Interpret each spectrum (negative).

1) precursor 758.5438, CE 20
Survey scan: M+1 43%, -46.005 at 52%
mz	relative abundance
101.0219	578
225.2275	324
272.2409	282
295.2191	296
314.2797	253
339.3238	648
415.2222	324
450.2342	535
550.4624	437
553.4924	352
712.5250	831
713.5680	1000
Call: The ion is C41H76NO11-. This scan alone may not settle the call. Eluted at 227 s.

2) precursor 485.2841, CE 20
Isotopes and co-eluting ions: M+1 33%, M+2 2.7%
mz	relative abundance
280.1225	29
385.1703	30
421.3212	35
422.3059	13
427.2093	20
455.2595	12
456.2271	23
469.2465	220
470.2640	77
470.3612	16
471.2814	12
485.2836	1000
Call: Best ion formula, uncertain: C29H42O4P-. This scan alone may not settle the call. Eluted at 108 s.

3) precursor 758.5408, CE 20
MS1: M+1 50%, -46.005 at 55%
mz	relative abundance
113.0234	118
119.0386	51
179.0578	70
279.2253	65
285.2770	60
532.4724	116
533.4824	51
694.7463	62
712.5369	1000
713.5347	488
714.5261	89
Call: Best ion formula, uncertain: C41H76NO11-. Confidence 0.84. Eluted at 225 s.
Annotated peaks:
- 532.4724 C34H62NO3-
- 712.5369 C40H74NO9- (loss of CH2O2)

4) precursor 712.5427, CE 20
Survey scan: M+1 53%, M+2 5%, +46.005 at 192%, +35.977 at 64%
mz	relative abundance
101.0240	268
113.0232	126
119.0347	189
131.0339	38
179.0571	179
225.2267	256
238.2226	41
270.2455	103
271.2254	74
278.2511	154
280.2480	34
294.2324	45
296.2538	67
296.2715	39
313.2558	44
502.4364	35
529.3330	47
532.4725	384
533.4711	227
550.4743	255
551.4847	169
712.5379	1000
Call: Probably HexCer 34:2;O3, C40H75NO9, as [M-H]-. This scan alone may not settle the call. Confidence 0.71. Eluted at 227 s.
Annotated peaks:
- 101.0240 C4H5O3-
- 119.0347 C4H7O4-
- 179.0571 C6H11O6-
- 270.2455 C16H32NO2-
- 313.2558 C22H33O-
- 532.4725 C34H62NO3- (loss of C6H12O6)
- 533.4711 C38H61O- (loss of C2H13NO8)
- 550.4743 C38H62O2-•
- 551.4847 C38H63O2- (loss of C2H11NO7)
- 712.5379 precursor

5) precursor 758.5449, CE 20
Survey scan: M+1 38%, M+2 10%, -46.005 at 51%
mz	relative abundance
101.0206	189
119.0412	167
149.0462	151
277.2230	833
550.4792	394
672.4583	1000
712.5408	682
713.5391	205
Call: Best ion formula, uncertain: C41H76NO11-. Likely class: Sphingolipids. Confidence 0.81. Eluted at 227 s.
Annotated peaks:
- 149.0462 C5H9O5-
- 550.4792 C38H62O2-•
- 672.4583 C40H64O8-•
- 712.5408 C40H74NO9- (loss of CH2O2)

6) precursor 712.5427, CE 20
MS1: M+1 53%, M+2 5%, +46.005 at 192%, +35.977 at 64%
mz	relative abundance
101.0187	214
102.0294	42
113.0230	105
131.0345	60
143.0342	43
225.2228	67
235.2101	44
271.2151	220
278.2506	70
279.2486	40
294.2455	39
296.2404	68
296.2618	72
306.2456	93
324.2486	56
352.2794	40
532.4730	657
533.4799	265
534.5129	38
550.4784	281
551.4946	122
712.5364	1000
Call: Probably HexCer 34:2;O3, C40H75NO9, as [M-H]-. Confidence 0.76. Eluted at 227 s.
Annotated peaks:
- 131.0345 C5H7O4-
- 143.0342 C6H7O4-
- 225.2228 C15H29O-
- 278.2506 C18H32NO-
- 294.2455 C18H32NO2-
- 296.2404 C21H30N-
- 306.2456 C19H32NO2-
- 532.4730 C34H62NO3- (loss of C6H12O6)
- 533.4799 C31H65O6- (loss of C9H9NO3)
- 550.4784 C38H62O2-•
- 712.5364 precursor

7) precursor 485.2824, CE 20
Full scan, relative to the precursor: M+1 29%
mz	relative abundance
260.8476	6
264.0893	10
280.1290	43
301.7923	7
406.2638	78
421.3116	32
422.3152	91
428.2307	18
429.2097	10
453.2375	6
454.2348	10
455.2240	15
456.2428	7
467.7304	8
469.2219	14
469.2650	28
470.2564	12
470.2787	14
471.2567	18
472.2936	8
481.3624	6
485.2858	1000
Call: Best ion formula, uncertain: C29H42O4P-. This scan alone may not settle the call. Eluted at 109 s.

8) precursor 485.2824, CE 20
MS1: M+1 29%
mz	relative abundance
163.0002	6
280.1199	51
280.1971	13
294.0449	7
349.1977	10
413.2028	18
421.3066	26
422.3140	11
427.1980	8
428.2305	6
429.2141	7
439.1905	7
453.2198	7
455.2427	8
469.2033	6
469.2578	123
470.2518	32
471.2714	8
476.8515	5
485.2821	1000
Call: Best ion formula, uncertain: C29H42O4P-. This scan alone may not settle the call. Eluted at 109 s.

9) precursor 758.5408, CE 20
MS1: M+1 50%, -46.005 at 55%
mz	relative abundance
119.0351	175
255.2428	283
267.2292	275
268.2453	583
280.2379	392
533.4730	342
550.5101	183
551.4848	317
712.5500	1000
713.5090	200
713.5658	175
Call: Best ion formula, uncertain: C41H76NO11-. This scan alone may not settle the call. Eluted at 226 s.

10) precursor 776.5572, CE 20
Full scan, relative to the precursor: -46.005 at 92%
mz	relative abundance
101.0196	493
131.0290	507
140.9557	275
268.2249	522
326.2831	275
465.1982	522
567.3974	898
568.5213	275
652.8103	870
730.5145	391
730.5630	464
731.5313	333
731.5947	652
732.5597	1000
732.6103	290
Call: Best ion formula, uncertain: C41H78NO12-. Another ion of the same compound would help confirm this. Eluted at 219 s.

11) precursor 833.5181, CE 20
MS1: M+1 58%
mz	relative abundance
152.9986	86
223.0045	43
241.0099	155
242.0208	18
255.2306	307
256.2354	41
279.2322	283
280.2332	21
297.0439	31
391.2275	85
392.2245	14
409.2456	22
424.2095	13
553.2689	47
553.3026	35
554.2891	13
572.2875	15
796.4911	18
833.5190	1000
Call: The ion is C43H78O13P-. Eluted at 225 s.

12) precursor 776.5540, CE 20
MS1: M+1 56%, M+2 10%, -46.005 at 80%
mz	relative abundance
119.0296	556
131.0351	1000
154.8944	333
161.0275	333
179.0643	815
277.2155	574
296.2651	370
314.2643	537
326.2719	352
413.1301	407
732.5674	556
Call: The ion is C41H78NO12-. Another ion of the same compound would help confirm this. Eluted at 219 s.

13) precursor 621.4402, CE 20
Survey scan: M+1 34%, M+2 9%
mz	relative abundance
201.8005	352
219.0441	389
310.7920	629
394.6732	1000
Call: Best ion formula, uncertain: C36H61O8-. Some main peaks are unassigned, so the spectrum may be mixed. Eluted at 202 s.

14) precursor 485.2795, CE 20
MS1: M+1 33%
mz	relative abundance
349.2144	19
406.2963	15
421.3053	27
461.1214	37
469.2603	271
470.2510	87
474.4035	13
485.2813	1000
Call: Best ion formula, uncertain: C22H45O9S-. The call may need more than this one scan. Eluted at 109 s.

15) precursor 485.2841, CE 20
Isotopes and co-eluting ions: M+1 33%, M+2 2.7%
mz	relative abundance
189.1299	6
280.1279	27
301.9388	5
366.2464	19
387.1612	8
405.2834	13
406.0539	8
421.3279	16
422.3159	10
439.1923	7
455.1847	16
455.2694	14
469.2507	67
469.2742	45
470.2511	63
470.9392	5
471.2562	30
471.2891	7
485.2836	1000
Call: Best ion formula, uncertain: C29H42O4P-. This scan alone may not settle the call. Eluted at 108 s.

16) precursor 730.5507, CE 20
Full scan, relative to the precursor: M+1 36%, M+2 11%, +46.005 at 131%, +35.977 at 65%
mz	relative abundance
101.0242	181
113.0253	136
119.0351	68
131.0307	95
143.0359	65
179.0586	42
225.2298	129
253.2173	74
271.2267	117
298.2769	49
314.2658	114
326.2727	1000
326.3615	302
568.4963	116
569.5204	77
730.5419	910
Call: Losses from the precursor: C6H10O5 to 568.4963. Fragments with one fitting formula: 113.0253 C5H5O3-, 101.0242 C4H5O3-. Eluted at 221 s.

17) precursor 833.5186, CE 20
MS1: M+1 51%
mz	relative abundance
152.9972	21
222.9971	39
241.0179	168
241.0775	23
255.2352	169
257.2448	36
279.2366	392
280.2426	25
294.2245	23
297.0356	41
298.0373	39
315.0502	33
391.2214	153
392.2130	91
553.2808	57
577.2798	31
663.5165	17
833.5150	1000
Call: The ion is C43H78O13P-. This scan alone may not settle the call. Eluted at 226 s.

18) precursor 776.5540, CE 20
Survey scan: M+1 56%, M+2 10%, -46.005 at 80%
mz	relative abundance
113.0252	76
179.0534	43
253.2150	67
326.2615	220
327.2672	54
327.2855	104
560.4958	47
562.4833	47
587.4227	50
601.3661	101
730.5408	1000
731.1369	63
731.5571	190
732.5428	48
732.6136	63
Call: The ion is C41H78NO12-. This scan alone may not settle the call. Eluted at 218 s.

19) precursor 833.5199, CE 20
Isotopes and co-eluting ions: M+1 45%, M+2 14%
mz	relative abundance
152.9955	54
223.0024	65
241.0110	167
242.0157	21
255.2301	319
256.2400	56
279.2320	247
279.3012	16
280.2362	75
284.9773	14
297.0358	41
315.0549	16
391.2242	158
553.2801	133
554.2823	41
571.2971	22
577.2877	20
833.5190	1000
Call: The ion is C43H78O13P-. Likely class: Glycerophospholipids. Confidence 1.00. Eluted at 224 s.
Annotated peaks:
- 152.9955 C3H6O5P-
- 241.0110 C6H10O8P-
- 279.2320 C18H31O2-
- 391.2242 C19H36O6P-
- 553.2801 C25H46O11P-
- 833.5190 precursor

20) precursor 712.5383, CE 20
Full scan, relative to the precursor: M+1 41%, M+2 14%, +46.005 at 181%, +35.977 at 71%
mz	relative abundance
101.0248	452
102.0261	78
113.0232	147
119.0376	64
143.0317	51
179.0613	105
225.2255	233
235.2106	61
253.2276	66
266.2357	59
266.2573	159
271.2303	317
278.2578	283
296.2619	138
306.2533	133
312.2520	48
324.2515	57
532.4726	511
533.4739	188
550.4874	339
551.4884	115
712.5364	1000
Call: Probably HexCer 34:2;O3, C40H75NO9, as [M-H]-. This scan alone may not settle the call. Confidence 0.71. Eluted at 226 s.
Annotated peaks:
- 101.0248 C4H5O3-
- 119.0376 C7H5NO-•
- 271.2303 C19H29N-•
- 532.4726 C34H62NO3- (loss of C6H12O6)
- 550.4874 C34H64NO4- (loss of C6H10O5)
- 712.5364 precursor

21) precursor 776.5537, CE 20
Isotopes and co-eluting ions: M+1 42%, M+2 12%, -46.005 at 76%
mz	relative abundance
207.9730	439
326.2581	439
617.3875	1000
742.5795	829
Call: Best ion formula, uncertain: C41H78NO12-. Confidence 0.53. Eluted at 221 s.
Annotated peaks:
- 207.9730 C4H2NO9-
- 617.3875 C32H57O11- (loss of C9H21NO)

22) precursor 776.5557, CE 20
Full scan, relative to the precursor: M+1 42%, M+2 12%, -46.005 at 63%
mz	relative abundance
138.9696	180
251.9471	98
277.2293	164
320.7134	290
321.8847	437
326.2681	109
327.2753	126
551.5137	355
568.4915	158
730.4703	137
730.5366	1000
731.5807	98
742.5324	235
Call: The ion is C41H78NO12-. Another ion of the same compound would help confirm this. Some main peaks are unassigned, so the spectrum may be mixed. Eluted at 220 s.

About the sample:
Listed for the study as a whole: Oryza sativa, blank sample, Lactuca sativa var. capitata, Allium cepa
Mass spectrometer: Waters Xevo G2 Q-Tof
Run details: tissue: bulb; organism: Allium cepa
Study: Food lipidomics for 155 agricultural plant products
